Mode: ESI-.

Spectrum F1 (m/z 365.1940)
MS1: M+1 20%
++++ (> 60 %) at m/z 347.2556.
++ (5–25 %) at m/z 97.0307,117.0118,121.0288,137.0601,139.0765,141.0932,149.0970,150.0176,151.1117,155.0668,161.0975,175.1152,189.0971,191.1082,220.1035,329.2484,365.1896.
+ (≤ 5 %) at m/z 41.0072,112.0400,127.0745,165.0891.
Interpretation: Tentative composition C20H29O6-. Another ion of the same compound would help confirm this. Some main peaks are unassigned, so the spectrum may be mixed. Observed at 70 s. Collision energy 30.

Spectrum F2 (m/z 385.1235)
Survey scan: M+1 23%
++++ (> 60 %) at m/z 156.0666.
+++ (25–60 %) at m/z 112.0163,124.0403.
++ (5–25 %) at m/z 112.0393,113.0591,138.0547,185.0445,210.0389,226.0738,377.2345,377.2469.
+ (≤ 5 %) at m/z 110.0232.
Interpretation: Formula candidates: C16H21N2O9- (score 0.43, explains 87%). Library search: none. Observed at 72 s. Collision energy 30.

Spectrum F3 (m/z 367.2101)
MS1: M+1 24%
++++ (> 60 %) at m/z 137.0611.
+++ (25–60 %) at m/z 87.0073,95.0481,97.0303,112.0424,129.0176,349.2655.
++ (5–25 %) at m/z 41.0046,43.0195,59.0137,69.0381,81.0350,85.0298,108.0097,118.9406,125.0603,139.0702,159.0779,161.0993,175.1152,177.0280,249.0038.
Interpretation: C20H31O6-; most likely C20H32O6 as [M-H]-. No structure assigned. This scan alone may not settle the call. Confidence 0.86. Observed at 68 s. Collision energy 30.
Peak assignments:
  41.0046 C2HO-
  43.0195 C2H3O-
  59.0137 C2H3O2-
  81.0350 C5H5O-
  85.0298 C4H5O2-
  87.0073 C3H3O3-
  97.0303 C5H5O2-
  125.0603 C7H9O2-
  129.0176 C5H5O4-
  137.0611 C8H9O2-

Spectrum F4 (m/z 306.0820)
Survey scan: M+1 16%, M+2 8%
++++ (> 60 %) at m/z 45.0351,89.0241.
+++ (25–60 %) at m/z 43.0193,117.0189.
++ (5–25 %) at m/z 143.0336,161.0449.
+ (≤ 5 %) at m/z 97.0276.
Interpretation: Tentative composition C11H16NO9-. Confidence 0.50. Observed at 68 s. Collision energy 30.
Peak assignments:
  43.0193 C2H3O-
  45.0351 C2H5O-
  89.0241 C3H5O3-
  97.0276 C5H5O2-
  117.0189 C4H5O4-
  143.0336 C6H7O4-
  161.0449 C6H9O5-

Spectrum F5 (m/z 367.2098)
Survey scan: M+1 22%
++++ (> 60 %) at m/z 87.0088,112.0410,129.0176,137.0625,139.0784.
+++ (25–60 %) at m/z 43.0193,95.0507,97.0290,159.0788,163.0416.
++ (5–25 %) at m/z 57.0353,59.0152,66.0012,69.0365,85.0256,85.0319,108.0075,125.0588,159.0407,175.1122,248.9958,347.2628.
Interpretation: C20H31O6-; most likely C20H32O6 as [M-H]-. No structure assigned. This scan alone may not settle the call. Confidence 0.86. Observed at 70 s. Collision energy 30.
Peak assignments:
  43.0193 C2H3O-
  57.0353 C3H5O-
  59.0152 C2H3O2-
  87.0088 C3H3O3-
  95.0507 C6H7O-
  97.0290 C5H5O2-
  125.0588 C7H9O2-
  129.0176 C5H5O4-
  137.0625 C8H9O2-
  163.0416 C9H7O3-
  175.1122 C12H15O-

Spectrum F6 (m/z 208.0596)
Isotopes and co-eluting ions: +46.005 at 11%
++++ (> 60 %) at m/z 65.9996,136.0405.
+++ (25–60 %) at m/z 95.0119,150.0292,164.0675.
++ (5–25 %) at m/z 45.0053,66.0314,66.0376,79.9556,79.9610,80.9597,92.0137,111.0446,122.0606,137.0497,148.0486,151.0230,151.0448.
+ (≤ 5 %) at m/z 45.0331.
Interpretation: Tentative composition C10H10NO4-. This scan alone may not settle the call. Confidence 0.72. Observed at 70 s. Collision energy 30.
Peak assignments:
  45.0331 C2H5O-
  65.9996 C3NO-
  95.0119 C5H3O2-
  111.0446 C6H7O2-
  122.0606 C7H8NO-
  136.0405 C7H6NO2-

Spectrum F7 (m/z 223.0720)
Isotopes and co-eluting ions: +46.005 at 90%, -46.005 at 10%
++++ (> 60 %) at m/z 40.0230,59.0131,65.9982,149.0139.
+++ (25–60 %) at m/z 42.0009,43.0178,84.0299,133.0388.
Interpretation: Tentative composition C10H11N2O4-. Confidence 0.51. Observed at 70 s. Collision energy 30.
Peak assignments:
  43.0178 C2H3O-
  59.0131 C2H3O2-
  65.9982 C3NO-
  133.0388 C7H5N2O-

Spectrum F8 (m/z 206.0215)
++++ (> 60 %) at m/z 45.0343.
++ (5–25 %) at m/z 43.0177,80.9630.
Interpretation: Tentative composition C7H9ClNO4-. Another ion of the same compound would help confirm this. Confidence 0.63. Observed at 72 s. Collision energy 30.
Peak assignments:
  43.0177 C2H3O-
  45.0343 C2H5O-

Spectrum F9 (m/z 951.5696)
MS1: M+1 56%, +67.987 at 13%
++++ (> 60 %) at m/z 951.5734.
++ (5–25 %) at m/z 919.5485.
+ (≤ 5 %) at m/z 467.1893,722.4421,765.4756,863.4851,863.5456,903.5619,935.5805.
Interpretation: Mass differences fit CH4O to 919.5485, CH4S to 903.5619. No confident formula. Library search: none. Observed at 73 s. Collision energy 30.

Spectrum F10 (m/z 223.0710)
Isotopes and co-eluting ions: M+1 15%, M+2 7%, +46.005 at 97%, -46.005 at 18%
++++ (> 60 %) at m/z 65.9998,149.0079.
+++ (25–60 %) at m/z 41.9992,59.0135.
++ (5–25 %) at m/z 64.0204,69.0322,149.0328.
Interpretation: Fragments with one fitting formula: 64.0204 C4H2N-, 59.0135 C2H3O2-. No confident formula. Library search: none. Observed at 68 s. Collision energy 30.

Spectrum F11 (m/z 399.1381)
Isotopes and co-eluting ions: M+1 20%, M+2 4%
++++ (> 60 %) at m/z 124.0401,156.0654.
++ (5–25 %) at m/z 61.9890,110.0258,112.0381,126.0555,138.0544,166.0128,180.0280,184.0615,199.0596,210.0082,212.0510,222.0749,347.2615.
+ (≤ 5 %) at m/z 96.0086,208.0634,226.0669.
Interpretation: Probably not a sample metabolite as such: magnesium adduct ion, MgC16H25NO9-. Confidence 0.58. Observed at 70 s. Collision energy 30.

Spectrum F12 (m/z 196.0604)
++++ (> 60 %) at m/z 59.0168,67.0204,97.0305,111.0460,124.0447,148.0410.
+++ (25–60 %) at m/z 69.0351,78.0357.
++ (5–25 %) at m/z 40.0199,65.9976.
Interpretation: Tentative composition C9H10NO4-. Confidence 0.73. Observed at 68 s. Collision energy 30.
Peak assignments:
  40.0199 C2H2N-
  65.9976 C3NO-
  67.0204 C4H3O-
  69.0351 C4H5O-
  78.0357 C5H4N-
  97.0305 C5H5O2-
  111.0460 C6H7O2-
  148.0410 C8H6NO2-

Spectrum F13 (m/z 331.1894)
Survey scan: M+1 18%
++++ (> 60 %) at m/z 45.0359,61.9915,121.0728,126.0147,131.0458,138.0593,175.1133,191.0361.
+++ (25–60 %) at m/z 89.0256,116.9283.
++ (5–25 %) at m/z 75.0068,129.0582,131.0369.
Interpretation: Tentative composition C20H27O4-. This scan alone may not settle the call. Observed at 68 s. Collision energy 30.

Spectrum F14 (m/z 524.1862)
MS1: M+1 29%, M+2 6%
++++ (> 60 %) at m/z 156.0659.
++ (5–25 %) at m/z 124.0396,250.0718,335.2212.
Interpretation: Formula candidates: C23H30N3O11- (score 0.16, explains 94%). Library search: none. Observed at 69 s. Collision energy 30.

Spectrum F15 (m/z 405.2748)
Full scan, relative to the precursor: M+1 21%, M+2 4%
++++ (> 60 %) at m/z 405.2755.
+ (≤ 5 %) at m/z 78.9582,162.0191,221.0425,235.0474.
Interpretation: Tentative composition C21H42O5P-. This scan alone may not settle the call. Observed at 68 s. Collision energy 30.

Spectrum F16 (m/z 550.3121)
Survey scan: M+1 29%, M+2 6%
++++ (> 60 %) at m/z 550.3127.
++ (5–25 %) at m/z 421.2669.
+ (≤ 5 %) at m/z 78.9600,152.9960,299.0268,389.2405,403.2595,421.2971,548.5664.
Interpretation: Tentative composition C26H49NO9P-. Observed at 67 s. Collision energy 30.

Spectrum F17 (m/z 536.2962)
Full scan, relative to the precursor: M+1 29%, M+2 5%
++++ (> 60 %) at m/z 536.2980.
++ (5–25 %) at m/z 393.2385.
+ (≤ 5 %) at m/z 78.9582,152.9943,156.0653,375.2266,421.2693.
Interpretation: C25H47NO9P-; most likely C25H48NO9P as [M-H]-. No structure assigned. Confidence 0.85. Observed at 68 s. Collision energy 30.
Peak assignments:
  78.9582 O3P-
  152.9943 C3H6O5P-
  156.0653 C7H10NO3-
  393.2385 C19H38O6P-
  421.2693 C21H42O6P-
  536.2980 precursor

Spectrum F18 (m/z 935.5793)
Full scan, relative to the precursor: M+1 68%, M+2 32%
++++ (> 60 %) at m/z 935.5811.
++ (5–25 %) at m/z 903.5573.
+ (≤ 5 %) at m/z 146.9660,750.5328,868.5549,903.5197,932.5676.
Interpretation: Composition C48H89O13P2-; not identified further. This scan alone may not settle the call. Confidence 0.91. Observed at 73 s. Collision energy 30.
Peak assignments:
  903.5573 C47H85O12P2-
  935.5811 precursor
Structure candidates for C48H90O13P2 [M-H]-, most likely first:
  0.18 CCCCCC=CCC=CCC=CCCCCC(=O)OCC(COP(=O)(O)OCC(O)COP(=O)(O)O)OC(=O)CCCCCCCCCCCCCCCCCCCCCCC
  0.05 CCCCCC=CCC=CCC=CCCCCC(=O)OC(COC(=O)CCCCCCCCCCCCCCCCCCCCCCC)COP(=O)(O)OCC(O)COP(=O)(O)O
  0.03 CCCCCC=CCC=CCC=CCCCCCCCCC(=O)OCC(COP(=O)(O)OCC(O)COP(=O)(O)O)OC(=O)CCCCCCCCCCCCCCCCCCC
  0.74 none of these

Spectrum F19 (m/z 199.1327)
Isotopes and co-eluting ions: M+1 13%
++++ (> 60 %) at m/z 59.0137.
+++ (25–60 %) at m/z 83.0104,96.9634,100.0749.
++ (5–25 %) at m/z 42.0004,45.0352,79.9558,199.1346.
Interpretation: Tentative composition C11H19O3-. Confidence 0.58. Observed at 74 s. Collision energy 30.
Peak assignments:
  45.0352 C2H5O-
  59.0137 C2H3O2-
  199.1346 precursor

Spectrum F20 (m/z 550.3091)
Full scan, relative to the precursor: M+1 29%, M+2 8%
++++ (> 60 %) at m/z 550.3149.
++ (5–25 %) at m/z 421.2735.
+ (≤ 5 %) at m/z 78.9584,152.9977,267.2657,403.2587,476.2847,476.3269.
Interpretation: Tentative composition C26H49NO9P-. Confidence 0.51. Observed at 71 s. Collision energy 30.
Peak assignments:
  78.9584 O3P-
  403.2587 C21H40O5P-
  421.2735 C21H42O6P-
  550.3149 precursor

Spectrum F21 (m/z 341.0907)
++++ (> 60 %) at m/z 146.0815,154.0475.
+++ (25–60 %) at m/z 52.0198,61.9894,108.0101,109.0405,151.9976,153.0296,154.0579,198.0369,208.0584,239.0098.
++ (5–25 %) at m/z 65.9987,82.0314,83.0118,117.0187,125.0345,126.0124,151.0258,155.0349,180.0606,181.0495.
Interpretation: Fragments with one fitting formula: 146.0815 C6H12NO3-, 82.0314 C4H4NO-, 52.0198 C3H2N-. No confident formula. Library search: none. Observed at 74 s. Collision energy 30.

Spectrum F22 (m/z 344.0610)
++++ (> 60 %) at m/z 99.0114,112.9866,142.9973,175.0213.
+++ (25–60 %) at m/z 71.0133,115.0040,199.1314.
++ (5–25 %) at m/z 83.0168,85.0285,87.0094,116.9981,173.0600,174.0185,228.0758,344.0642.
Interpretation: Fragments with one fitting formula: 142.9973 C5H3O5-, 87.0094 C3H3O3-, 71.0133 C3H3O2-. No confident formula. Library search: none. Observed at 69 s. Collision energy 30.

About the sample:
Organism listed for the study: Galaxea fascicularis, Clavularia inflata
Acquired on: ABI Sciex 6600 TripleTOF
Preparation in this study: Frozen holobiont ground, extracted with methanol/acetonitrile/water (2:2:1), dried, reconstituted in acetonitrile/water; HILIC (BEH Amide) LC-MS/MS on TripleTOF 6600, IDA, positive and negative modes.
Study design: Two symbiotic corals, the stony coral Galaxea fascicularis and the soft coral Clavularia inflata, were exposed to acute heat stress (33 °C for 72 h) or kept at 27 °C. Whole holobiont metabolomes were compared to identify lineage-specific thermal responses.
Material: whole coral holobiont
Treatment: control (27 °C)
Time: 72 h
Method: HILIC, negative mode
Study: Lineage-Specific Thermal Tolerance Mechanisms in Stony and Soft Corals: Insights from Photophysiology and Metabolomics
